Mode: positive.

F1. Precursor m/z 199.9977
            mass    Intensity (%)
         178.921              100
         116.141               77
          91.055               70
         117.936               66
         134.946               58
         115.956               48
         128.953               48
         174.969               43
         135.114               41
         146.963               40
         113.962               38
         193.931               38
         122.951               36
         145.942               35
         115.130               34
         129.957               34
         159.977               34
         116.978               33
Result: Likely inorganic or metal-containing ion. tR 3.9 min.

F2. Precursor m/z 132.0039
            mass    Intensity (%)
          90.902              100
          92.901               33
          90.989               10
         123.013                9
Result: Likely inorganic or metal-containing ion. tR 3.1 min.

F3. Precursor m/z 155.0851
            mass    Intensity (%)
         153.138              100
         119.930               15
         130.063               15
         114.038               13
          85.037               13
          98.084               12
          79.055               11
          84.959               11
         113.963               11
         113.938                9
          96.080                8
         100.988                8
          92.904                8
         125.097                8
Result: Small ions: 79.055 C6H7+. tR 6.0 min.

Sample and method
Mass spectrometer: maXis
Method: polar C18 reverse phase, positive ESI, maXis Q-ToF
Run type: blank
Study: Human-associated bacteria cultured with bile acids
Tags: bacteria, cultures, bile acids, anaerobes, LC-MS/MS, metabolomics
